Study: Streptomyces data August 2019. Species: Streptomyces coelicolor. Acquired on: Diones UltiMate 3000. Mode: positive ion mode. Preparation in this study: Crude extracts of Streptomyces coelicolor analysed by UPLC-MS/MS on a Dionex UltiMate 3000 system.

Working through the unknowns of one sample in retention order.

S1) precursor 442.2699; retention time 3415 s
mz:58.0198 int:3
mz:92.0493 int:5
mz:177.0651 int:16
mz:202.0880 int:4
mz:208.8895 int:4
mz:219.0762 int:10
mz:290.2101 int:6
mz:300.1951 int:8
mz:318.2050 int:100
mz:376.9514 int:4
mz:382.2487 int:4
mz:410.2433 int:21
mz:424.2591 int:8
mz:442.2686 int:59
Ion formula C25H36N3O4+; adduct and structure open. This scan alone may not settle the call. (p = 0.91).
Fragment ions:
  92.0493 = C6H6N+
  177.0651 = C9H9N2O2+
  219.0762 = C11H11N2O3+
  290.2101 = C18H28NO2+
  300.1951 = C19H26NO2+
  318.2050 = C19H28NO3+
  382.2487 = C23H32N3O2+ (loss of C2H4O2)
  410.2433 = C24H32N3O3+ (loss of CH4O)
  424.2591 = C25H34N3O3+ (loss of H2O)
  442.2686 = precursor

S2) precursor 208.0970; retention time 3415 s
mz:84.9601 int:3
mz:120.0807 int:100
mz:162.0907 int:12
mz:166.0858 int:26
[M+H]+ of C11H13NO3; best candidate, uncertain: N-acetylphenylalanine, CC(=O)NC(Cc1ccccc1)C(=O)O. Likely class: Carboxylic acids and derivatives. (p = 0.61).
Fragment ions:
  120.0807 = C8H10N+ (loss of C3H4O3)
  162.0907 = C10H12NO+ (loss of CH2O2)
  166.0858 = C9H12NO2+ (loss of C2H2O)
Possible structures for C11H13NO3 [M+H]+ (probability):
  0.61 N-acetylphenylalanine, CC(=O)NC(Cc1ccccc1)C(=O)O
  0.39 none of these

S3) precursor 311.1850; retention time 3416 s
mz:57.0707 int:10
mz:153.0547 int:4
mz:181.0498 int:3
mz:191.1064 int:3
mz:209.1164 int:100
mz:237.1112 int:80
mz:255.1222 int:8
C17H27O5+; most likely C17H26O5 as [M+H]+. No structure assigned. (p = 0.83).
Fragment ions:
  57.0707 = C4H9+
  209.1164 = C12H17O3+
  237.1112 = C13H17O4+ (loss of C4H10O)
  255.1222 = C13H19O5+ (loss of C4H8)

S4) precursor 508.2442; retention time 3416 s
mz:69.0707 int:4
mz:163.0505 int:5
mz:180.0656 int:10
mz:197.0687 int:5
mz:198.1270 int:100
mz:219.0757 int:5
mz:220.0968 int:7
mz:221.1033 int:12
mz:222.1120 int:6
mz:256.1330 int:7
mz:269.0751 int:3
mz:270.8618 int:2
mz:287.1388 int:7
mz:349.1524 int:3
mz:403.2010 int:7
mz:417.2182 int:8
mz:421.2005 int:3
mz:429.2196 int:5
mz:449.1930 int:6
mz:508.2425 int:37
C28H34N3O6+; most likely C28H33N3O6 as [M+H]+. No structure assigned. (p = 0.87).
Fragment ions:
  163.0505 = C8H7N2O2+
  180.0656 = C9H10NO3+
  198.1270 = C14H16N+
  219.0757 = C11H11N2O3+
  220.0968 = C12H14NO3+
  221.1033 = C12H15NO3+•
  222.1120 = C12H16NO3+
  256.1330 = C16H18NO2+
  287.1388 = C16H19N2O3+
  403.2010 = C25H27N2O3+
  417.2182 = C26H29N2O3+ (loss of C2H5NO3)
  449.1930 = C27H29O6+ (loss of CH5N3)
  508.2425 = precursor

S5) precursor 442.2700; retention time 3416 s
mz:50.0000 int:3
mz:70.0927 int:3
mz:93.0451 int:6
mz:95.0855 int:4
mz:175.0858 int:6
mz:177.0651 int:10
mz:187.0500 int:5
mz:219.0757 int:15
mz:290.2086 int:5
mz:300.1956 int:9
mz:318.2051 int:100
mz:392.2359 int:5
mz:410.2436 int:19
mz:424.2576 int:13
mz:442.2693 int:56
Ion formula C25H36N3O4+; adduct and structure open. This scan alone may not settle the call. (p = 0.91).
Fragment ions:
  93.0451 = C5H5N2+
  95.0855 = C7H11+
  175.0858 = C10H11N2O+
  177.0651 = C9H9N2O2+
  187.0500 = C10H7N2O2+
  219.0757 = C11H11N2O3+
  290.2086 = C13H28N3O4+
  300.1956 = C19H26NO2+
  318.2051 = C19H28NO3+
  410.2436 = C24H32N3O3+ (loss of CH4O)
  424.2576 = C25H34N3O3+ (loss of H2O)
  442.2693 = precursor

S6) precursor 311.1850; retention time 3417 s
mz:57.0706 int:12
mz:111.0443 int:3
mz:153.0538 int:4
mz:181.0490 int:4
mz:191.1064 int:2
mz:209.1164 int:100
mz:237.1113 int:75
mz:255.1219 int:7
C17H27O5+; most likely C17H26O5 as [M+H]+. No structure assigned. (p = 0.83).
Fragment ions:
  57.0706 = C4H9+
  153.0538 = C8H9O3+
  209.1164 = C12H17O3+
  237.1113 = C13H17O4+ (loss of C4H10O)
  255.1219 = C13H19O5+ (loss of C4H8)

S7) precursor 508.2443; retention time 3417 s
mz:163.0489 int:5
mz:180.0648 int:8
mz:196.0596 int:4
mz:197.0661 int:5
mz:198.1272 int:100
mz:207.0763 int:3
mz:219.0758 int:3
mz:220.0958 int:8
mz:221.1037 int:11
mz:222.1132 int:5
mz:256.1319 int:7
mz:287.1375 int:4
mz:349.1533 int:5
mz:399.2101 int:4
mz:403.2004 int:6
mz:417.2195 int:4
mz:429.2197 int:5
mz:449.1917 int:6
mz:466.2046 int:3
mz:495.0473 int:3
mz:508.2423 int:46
C28H34N3O6+; most likely C28H33N3O6 as [M+H]+. No structure assigned. (p = 0.87).
Fragment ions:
  163.0489 = C8H7N2O2+
  180.0648 = C9H10NO3+
  198.1272 = C14H16N+
  220.0958 = C12H14NO3+
  221.1037 = C12H15NO3+•
  222.1132 = C12H16NO3+
  256.1319 = C16H18NO2+
  287.1375 = C16H19N2O3+
  349.1533 = C21H21N2O3+
  403.2004 = C25H27N2O3+
  449.1917 = C27H29O6+ (loss of CH5N3)
  508.2423 = precursor

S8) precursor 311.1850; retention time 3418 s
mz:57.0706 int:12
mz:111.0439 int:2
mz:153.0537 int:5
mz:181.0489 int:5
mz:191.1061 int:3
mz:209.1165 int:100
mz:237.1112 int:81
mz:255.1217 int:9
C17H27O5+; most likely C17H26O5 as [M+H]+. No structure assigned. (p = 0.83).
Fragment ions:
  57.0706 = C4H9+
  153.0537 = C8H9O3+
  181.0489 = C9H9O4+
  209.1165 = C12H17O3+
  237.1112 = C13H17O4+ (loss of C4H10O)
  255.1217 = C13H19O5+ (loss of C4H8)
